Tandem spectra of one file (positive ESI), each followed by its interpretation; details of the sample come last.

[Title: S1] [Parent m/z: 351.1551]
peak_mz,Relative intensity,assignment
351.1555,100,C17H23N2O6+ (precursor)
334.1302,30,C17H20NO6+
333.1433,31,
320.1151,12,C16H18NO6+
319.1297,35,C16H19N2O5+
306.1353,17,C16H20NO5+
305.1465,12,
301.1183,12,
292.1200,12,C15H18NO5+
291.1335,17,
288.1250,15,C16H18NO4+
275.1404,12,C15H19N2O3+
274.1092,14,C15H16NO4+
273.1210,11,C12H19NO6+•
173.0967,11,C12H13O+
164.0710,12,C9H10NO2+
120.0815,18,C8H10N+
86.0974,17,C5H12N+
Ion formula probably C17H23N2O6+. RT 263 s.

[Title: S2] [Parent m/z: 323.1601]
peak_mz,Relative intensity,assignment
323.1610,91,C16H23N2O5+ (precursor)
306.1346,25,C16H20NO5+
306.0985,15,
305.1495,24,
305.1116,18,
292.1187,12,C15H18NO5+
291.1348,32,C15H19N2O4+
278.1397,12,C15H20NO4+
273.1235,12,C15H17N2O3+
263.1395,17,C14H19N2O3+
246.1130,14,C14H16NO3+
182.0817,13,C9H12NO3+
176.0924,87,C7H14NO4+
173.0964,13,C12H13O+
144.0660,36,C6H10NO3+
120.0814,100,C8H10N+
116.0713,25,C5H10NO2+
84.0453,19,C4H6NO+
[M+H]+ of C16H22N2O5; a weak lead is COC(=O)CCC(NC(=O)C(N)Cc1ccccc1)C(=O)OC or something close to it. Class: Carboxylic acids and derivatives. RT 264 s.
Possible structures for C16H22N2O5 [M+H]+ (probability): COC(=O)CCC(NC(=O)C(N)Cc1ccccc1)C(=O)OC, p=0.66; none of these, p=0.34

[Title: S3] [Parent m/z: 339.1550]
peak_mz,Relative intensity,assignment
339.1550,100,C16H23N2O6+ (precursor)
324.1686,54,
322.1299,43,C16H20NO6+
321.1439,39,
307.1297,39,C15H19N2O5+
294.1347,21,C15H20NO5+
290.1030,19,C15H16NO5+
279.1343,28,C14H19N2O4+
276.1243,20,C15H18NO4+
262.1085,27,C14H16NO4+
251.1400,51,C13H19N2O3+
234.1126,22,C13H16NO3+
208.1199,27,C8H18NO5+
203.1065,24,
173.0966,20,C12H13O+
166.0866,17,C9H12NO2+
124.0763,19,C7H10NO+
88.0402,53,C3H6NO2+
Composition C16H23N2O6+; not identified further. RT 264 s.

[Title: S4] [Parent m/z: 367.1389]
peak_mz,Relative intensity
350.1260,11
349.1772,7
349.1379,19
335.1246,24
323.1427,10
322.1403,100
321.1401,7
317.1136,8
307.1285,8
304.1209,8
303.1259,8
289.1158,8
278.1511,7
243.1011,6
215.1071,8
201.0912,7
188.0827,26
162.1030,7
Ion C18H23O8+, likely [M+H]+ of C18H22O8; structure open. RT 265 s.

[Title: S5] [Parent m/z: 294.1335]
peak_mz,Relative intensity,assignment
294.1356,100,C15H20NO5+ (precursor)
277.1563,27,
277.1196,22,
276.1613,14,
276.1251,35,C15H18NO4+
263.1063,20,
262.1075,82,C14H16NO4+
261.1249,19,
248.1284,27,C14H18NO3+
234.1132,29,C13H16NO3+
220.1335,17,C13H18NO2+
202.0867,18,C12H12NO2+
188.1066,14,
174.0913,14,C11H12NO+
163.0870,48,
161.0963,16,C11H13O+
124.0762,19,C7H10NO+
93.0707,13,C7H9+
Ion C15H20NO5+, likely [M+H]+ of C15H19NO5; structure open. RT 265 s.

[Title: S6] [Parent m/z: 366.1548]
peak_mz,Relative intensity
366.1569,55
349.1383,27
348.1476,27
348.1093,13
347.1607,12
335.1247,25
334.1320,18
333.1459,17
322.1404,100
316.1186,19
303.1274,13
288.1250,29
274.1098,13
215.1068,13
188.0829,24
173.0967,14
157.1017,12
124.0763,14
Ion C18H24NO7+, likely [M+H]+ of C18H23NO7; structure open. RT 268 s.

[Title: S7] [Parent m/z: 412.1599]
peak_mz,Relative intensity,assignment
412.1549,58,
395.1348,100,C19H23O9+
394.1499,93,C19H24NO8+
377.1220,87,
349.1290,64,C18H21O7+
335.1158,58,
334.1292,58,C17H20NO6+
331.1179,74,C18H19O6+
243.1018,62,C15H15O3+
229.0868,58,C14H13O3+
227.1078,64,C15H15O2+
215.1077,57,C14H15O2+
201.0916,58,C13H13O2+
199.1122,56,C14H15O+
173.0964,62,C12H13O+
159.0807,59,C11H11O+
109.0655,63,C7H9O+
83.0502,61,C5H7O+
Ion formula probably C19H26NO9+. RT 270 s.

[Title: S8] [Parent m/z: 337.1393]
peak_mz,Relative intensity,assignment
337.1385,100,C16H21N2O6+ (precursor)
320.1506,31,
320.1141,40,C16H18NO6+
319.1252,38,
318.2064,31,
305.1501,31,
305.1134,36,
292.1190,23,C15H18NO5+
291.1293,21,
277.1174,21,
273.1148,19,
260.0928,21,C14H14NO4+
203.1061,19,
195.1144,23,C10H15N2O2+
173.0965,24,C12H13O+
150.0781,42,
124.0763,20,C7H10NO+
88.0402,32,C3H6NO2+
Ion formula probably C16H21N2O6+. The call may need more than this one scan. RT 273 s.

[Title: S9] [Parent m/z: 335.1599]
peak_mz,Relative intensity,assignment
335.1606,100,C17H23N2O5+ (precursor)
318.2079,11,
318.1355,23,C17H20NO5+
317.1467,20,
317.1110,12,
303.1345,59,C16H19N2O4+
290.1415,10,
289.1113,10,
275.1386,14,
258.1125,12,
215.1047,10,
201.0903,10,
173.0964,12,C12H13O+
157.1014,11,C12H13+
145.1018,9,
124.0764,10,C7H10NO+
120.0815,10,C8H10N+
88.0767,14,C4H10NO+
Ion formula probably C17H23N2O5+. The call may need more than this one scan. RT 276 s.

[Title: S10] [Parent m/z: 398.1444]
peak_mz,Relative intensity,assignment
381.1652,61,
381.1203,61,C18H21O9+
380.1305,100,
366.1149,66,
363.1453,71,
335.1142,62,C17H19O7+
334.1314,67,C17H20NO6+
320.1154,71,C16H18NO6+
317.1401,56,
243.1016,61,
231.1015,62,
217.0860,59,C13H13O3+
201.0916,67,C13H13O2+
189.0911,56,C12H13O2+
173.0966,56,C12H13O+
111.0448,56,C6H7O2+
109.0655,65,C7H9O+
83.0501,61,C5H7O+
Composition C18H24NO9+; not identified further. RT 279 s.

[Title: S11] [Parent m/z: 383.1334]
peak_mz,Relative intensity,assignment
366.1610,93,
365.1694,87,
365.1291,100,
351.1188,81,
347.1145,80,C18H19O7+
337.1302,74,C17H21O7+
319.1205,94,
305.1035,73,C16H17O6+
273.1144,74,C16H17O4+
259.0985,85,C15H15O4+
231.1017,85,C14H15O3+
217.0862,77,C13H13O3+
215.1074,87,C14H15O2+
203.1071,77,C13H15O2+
201.0914,81,C13H13O2+
189.0918,78,C12H13O2+
173.0975,86,C12H13O+
83.0502,77,C5H7O+
Ion C18H23O9+, likely [M+H]+ of C18H22O9; structure open. RT 283 s.

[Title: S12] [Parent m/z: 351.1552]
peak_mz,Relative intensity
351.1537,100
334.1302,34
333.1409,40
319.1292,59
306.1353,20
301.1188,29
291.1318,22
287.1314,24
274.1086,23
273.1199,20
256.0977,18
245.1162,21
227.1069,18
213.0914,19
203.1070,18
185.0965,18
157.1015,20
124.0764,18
Precursor loses NH3 to 334.1302, CH3NO to 306.1353. Small ions: 157.1015 C12H13+, 124.0764 C7H10NO+. RT 286 s.

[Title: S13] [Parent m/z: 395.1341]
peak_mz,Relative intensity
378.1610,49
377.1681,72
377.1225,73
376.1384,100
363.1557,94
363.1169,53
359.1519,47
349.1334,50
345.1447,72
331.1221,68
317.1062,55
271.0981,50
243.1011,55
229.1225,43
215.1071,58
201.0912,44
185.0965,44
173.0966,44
Composition C19H23O9+; not identified further. A better scan would help confirm this. RT 288 s.

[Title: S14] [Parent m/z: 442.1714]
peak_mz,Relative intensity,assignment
442.1736,56,C20H28NO10+ (precursor)
425.1391,54,
407.1323,100,
379.1400,64,C19H23O8+
361.1288,64,C19H21O7+
347.1141,63,C18H19O7+
329.1028,55,C18H17O6+
315.1236,54,C18H19O5+
301.1085,65,C17H17O5+
201.0917,57,C13H13O2+
125.0603,57,C7H9O2+
111.0448,53,C6H7O2+
109.0656,55,C7H9O+
99.0450,53,C5H7O2+
95.0500,65,C6H7O+
86.0974,77,
83.0501,56,C5H7O+
70.0662,59,
Ion formula probably C20H28NO10+. This ion alone may not settle the call. RT 288 s.

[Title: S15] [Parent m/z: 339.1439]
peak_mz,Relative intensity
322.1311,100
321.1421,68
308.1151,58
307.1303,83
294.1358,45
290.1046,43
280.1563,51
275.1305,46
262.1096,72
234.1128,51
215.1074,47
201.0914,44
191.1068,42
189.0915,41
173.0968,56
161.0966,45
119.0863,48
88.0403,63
Ion formula probably C17H23O7+. RT 289 s.

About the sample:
Source given for the study: environmental samples
Study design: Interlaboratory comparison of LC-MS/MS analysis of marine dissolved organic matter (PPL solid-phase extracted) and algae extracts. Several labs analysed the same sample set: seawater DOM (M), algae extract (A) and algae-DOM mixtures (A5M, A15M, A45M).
Sample metadata: extract: PPL solid-phase extraction; method: laboratory 12; material: marine dissolved organic matter, PPL extract
Study: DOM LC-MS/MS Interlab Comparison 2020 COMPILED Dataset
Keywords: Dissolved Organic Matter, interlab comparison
